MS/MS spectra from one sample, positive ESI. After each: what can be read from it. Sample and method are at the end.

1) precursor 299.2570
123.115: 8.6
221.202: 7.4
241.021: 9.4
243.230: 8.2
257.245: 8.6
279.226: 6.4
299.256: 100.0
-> Tentative composition C18H35O3+. (p = 0.66). RT = 8.8 min.
Annotated peaks: 123.115: C9H15+; 243.230: C15H31O2+ (loss of C3H4O); 257.245: C16H33O2+ (loss of C2H2O); 299.256: C18H35O3+ (precursor)

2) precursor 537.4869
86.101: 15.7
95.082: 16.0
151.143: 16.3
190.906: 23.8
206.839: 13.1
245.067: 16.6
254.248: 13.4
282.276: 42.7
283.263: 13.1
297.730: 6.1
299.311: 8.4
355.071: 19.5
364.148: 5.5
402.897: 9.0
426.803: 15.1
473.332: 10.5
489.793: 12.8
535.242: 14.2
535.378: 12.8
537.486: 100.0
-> Ion formula C34H65O4+; adduct and structure open. This ion alone may not settle the call. Much of the strong signal is not assigned to this ion. RT = 9.1 min

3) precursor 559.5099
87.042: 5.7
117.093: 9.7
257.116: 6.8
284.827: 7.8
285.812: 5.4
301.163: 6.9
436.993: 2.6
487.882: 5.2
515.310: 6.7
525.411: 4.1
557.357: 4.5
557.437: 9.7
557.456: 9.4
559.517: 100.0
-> Tentative composition C34H68N2NaO2+. This ion alone may not settle the call. RT = 8.5 min

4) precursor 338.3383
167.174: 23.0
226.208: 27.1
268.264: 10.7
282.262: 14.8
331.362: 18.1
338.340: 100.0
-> Tentative composition C22H44NO+. A better scan would help confirm this. RT = 9.0 min

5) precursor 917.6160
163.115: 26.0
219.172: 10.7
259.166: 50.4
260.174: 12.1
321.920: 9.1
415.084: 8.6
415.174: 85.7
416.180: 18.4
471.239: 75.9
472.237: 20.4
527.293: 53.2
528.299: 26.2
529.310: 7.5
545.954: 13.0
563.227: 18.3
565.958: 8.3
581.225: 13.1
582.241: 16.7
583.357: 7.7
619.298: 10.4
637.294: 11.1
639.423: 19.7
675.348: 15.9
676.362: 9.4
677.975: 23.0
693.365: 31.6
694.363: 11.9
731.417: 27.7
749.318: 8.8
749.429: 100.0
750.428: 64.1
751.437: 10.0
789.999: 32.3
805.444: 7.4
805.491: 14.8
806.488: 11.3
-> [M+H]+ of C56H84O10; best candidate, uncertain: CC(C)(C)c1cc(CCC(=O)OCC(CO)(COC(=O)CCc2cc(C(C)(C)C)c(O)c(C(C)(C)C)c2)COC(=O)CCc2cc(C(C)(C)C)c(O)c(C(C)(C)C)c2)cc(C(C)(C)C)c1O. A better scan would help confirm this. (p = 0.58). RT = 8.8 min.
Annotated peaks: 219.172: C15H23O+; 259.166: C17H23O2+; 415.084: C24H15O7+; 415.174: C23H27O7+; 471.239: C27H35O7+; 527.293: C31H43O7+; 529.310: C31H45O7+; 563.227: C32H35O9+; 583.357: C35H51O7+; 637.294: C36H45O10+; 639.423: C39H59O7+; 675.348: C40H51O9+; 693.365: C40H53O10+; 731.417: C44H59O9+; 749.429: C44H61O10+; 751.437: C44H63O10+; 805.491: C48H69O10+
Structure candidates for C56H84O10 [M+H]+, most likely first: CC(C)(C)c1cc(CCC(=O)OCC(CO)(COC(=O)CCc2cc(C(C)(C)C)c(O)c(C(C)(C)C)c2)COC(=O)CCc2cc(C(C)(C)C)c(O)c(C(C)(C)C)c2)cc(C(C)(C)C)c1O (58%); not listed (42%)

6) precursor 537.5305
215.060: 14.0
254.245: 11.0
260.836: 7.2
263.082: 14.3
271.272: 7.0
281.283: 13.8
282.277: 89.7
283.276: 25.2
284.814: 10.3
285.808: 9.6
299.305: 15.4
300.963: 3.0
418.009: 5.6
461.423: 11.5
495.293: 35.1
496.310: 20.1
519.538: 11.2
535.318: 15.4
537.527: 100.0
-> Tentative composition C34H69N2O2+. (p = 0.51). RT = 8.5 min.
Annotated peaks: 254.245: C16H32NO+; 271.272: C16H35N2O+; 281.283: C19H37O+; 282.277: C18H36NO+; 283.276: C17H35N2O+; 299.305: C18H39N2O+; 537.527: C34H69N2O2+ (precursor)
Structure candidates for C34H68N2O2 [M+H]+, most likely first: N-[2-(hexadecanoylamino)ethyl]hexadecanamide, CCCCCCCCCCCCCCCC(=O)NCCNC(=O)CCCCCCCCCCCCCCC (44%); not listed (56%)

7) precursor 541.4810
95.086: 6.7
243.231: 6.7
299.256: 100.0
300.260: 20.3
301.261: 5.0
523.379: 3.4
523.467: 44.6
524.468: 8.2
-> Likely formula C33H64O5 ([M+H]+, ion C33H65O5+). A better scan would help confirm this. (p = 0.77). RT = 8.8 min.
Annotated peaks: 95.086: C7H11+; 243.231: C15H31O2+; 299.256: C18H35O3+; 523.467: C33H63O4+ (loss of H2O)

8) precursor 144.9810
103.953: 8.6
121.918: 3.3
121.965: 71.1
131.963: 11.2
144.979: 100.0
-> Likely inorganic or metal-containing ion. (p = 0.80). RT = 8.5 min

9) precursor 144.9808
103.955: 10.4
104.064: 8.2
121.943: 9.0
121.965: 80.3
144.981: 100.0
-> Reads as iron adduct ion (FeC3H7NO2+). A better scan would help confirm this. (p = 0.92). RT = 9.0 min

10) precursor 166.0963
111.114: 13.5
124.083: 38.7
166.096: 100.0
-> Ion formula C8H12N3O+; adduct and structure open. A better scan would help confirm this. RT = 8.5 min

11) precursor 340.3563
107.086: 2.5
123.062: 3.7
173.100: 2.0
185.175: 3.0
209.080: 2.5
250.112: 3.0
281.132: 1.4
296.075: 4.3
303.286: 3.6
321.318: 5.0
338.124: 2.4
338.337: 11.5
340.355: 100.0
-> Ion formula C22H46NO+; adduct and structure open. A better scan would help confirm this. RT = 8.7 min

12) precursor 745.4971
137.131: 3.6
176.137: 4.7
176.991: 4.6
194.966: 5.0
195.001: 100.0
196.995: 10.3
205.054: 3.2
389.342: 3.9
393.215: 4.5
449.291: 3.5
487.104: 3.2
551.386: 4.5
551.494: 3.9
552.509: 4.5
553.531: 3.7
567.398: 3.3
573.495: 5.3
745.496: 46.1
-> Tentative composition C38H75NaO10P+. RT = 9.0 min.
Annotated peaks: 176.991: C3H7NaO5P+; 194.966: C2H5NaO7P+; 195.001: C3H9NaO6P+; 573.495: C34H70O4P+; 745.496: C38H75NaO10P+ (precursor)

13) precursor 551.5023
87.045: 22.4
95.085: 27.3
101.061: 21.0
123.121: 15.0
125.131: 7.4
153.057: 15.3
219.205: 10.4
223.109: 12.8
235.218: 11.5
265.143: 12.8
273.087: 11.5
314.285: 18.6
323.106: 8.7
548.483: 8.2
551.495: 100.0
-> Tentative composition C35H67O4+. A better scan would help confirm this. RT = 9.0 min

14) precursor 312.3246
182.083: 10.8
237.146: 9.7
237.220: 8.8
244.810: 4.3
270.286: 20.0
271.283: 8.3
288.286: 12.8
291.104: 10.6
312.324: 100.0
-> Tentative composition C20H42NO+. A better scan would help confirm this. RT = 8.9 min

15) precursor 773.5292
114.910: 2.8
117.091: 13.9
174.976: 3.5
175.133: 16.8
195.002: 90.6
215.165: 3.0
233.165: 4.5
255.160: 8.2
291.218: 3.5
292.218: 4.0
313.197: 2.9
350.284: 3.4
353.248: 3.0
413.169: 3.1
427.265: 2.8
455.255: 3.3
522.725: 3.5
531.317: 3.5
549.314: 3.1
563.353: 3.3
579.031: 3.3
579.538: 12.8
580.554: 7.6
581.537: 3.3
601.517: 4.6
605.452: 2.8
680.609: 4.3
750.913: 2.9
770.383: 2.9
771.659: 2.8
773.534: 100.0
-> Tentative composition C40H79NaO10P+. RT = 8.7 min.
Annotated peaks: 117.091: C6H13O2+; 175.133: C9H19O3+; 195.002: C3H9NaO6P+; 255.160: C14H23O4+; 579.538: C37H71O4+; 773.534: C40H79NaO10P+ (precursor)

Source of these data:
Organism: Staphylococcus aureus
Instrument: maXis
This injection: extract: ethyl acetate/methanol 50/50, SPE Oasis HLB; material: bacterial isolate extract; clinical group: atopic dermatitis
Dataset: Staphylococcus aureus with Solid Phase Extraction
